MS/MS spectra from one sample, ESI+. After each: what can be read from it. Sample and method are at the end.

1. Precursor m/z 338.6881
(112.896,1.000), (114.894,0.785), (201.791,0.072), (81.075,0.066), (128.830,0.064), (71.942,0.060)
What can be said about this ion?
Likely inorganic or metal-containing ion. Confidence 0.65. RT 0.5 min. CE 35.

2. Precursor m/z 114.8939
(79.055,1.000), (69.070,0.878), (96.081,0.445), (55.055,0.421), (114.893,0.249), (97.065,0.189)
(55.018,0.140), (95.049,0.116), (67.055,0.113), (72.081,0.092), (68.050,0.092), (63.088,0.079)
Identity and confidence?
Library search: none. Formula: undetermined. RT 0.5 min. CE 35.

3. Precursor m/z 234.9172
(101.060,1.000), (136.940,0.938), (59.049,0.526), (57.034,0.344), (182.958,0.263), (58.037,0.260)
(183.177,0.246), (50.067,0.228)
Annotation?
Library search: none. Formula: undetermined. Losses from the precursor: H3PO4 to 136.940. The spectrum may be mixed. RT 0.5 min. CE 35.

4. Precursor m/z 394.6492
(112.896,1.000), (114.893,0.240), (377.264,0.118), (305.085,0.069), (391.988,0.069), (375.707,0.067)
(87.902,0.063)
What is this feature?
Likely inorganic or metal-containing ion. A better scan would help confirm this. Confidence 0.78. RT 0.5 min. CE 35.

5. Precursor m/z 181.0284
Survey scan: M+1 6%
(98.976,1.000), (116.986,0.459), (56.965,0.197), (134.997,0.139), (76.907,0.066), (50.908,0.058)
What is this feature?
Likely inorganic or metal-containing ion. Confidence 0.80. RT 0.5 min. CE 35.

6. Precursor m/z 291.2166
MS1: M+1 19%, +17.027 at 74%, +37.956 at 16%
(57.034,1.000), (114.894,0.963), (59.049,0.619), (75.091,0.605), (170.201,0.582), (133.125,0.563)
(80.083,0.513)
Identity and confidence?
Best ion formula, uncertain: C15H31O5+. Much of the strong signal is not assigned to this ion. RT 0.5 min. CE 35.

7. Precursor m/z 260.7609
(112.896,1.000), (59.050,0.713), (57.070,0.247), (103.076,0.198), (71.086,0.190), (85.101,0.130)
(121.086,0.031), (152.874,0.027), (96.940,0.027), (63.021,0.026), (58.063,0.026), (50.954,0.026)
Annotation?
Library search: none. Formula: undetermined. The spectrum may be mixed. RT 0.5 min. CE 35.

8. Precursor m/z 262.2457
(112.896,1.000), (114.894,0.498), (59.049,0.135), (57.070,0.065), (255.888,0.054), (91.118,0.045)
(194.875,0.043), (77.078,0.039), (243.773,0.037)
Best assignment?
Composition C15H33O3+; not identified further. The selected precursor is its M+1 isotope peak. The spectrum may be mixed. RT 0.5 min. CE 35.

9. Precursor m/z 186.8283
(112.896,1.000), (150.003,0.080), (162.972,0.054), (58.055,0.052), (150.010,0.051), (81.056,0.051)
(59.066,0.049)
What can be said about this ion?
Likely inorganic or metal-containing ion. Confidence 0.80. RT 0.5 min. CE 35.

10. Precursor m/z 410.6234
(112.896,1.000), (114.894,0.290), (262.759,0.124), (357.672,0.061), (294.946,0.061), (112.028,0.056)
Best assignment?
Likely inorganic or metal-containing ion. A better scan would help confirm this. Confidence 0.78. RT 0.5 min. CE 35.

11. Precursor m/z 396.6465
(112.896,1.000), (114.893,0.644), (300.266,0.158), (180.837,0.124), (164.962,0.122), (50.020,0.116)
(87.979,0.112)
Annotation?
Likely inorganic or metal-containing ion. Confidence 0.65. RT 0.5 min. CE 35.

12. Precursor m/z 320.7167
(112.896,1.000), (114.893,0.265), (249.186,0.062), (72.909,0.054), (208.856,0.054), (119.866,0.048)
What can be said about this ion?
Likely inorganic or metal-containing ion. Confidence 0.65. RT 0.5 min. CE 35.

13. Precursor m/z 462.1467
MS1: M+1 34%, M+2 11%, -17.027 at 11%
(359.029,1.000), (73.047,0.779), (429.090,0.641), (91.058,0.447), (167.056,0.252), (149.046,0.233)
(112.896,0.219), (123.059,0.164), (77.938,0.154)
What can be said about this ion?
Likely siloxane background ion. Confidence 0.95. RT 0.5 min. CE 35.

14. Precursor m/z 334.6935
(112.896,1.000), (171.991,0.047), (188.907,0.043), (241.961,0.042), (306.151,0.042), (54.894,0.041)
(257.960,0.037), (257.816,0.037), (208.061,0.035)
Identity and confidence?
Likely inorganic or metal-containing ion. A better scan would help confirm this. Confidence 0.78. RT 0.5 min. CE 35.

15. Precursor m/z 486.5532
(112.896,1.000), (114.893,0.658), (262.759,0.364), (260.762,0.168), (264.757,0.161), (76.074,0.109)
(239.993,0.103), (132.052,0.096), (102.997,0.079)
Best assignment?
Likely inorganic or metal-containing ion. Confidence 0.80. RT 0.5 min. CE 35.

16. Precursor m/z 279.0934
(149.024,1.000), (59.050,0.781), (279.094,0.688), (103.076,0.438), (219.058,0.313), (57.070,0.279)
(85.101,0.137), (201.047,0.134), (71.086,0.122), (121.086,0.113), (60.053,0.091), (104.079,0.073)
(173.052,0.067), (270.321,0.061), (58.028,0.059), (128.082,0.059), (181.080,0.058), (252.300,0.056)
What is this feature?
Best ion formula, uncertain: C18H16OP+. The spectrum may be mixed. RT 0.5 min. CE 35.

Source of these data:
Species: Vibrio cholerae
MS platform: Thermo Fusion Orbitrap
Run details: material: bacterial cells; strain: N16961 background; method: hilic pos
Title: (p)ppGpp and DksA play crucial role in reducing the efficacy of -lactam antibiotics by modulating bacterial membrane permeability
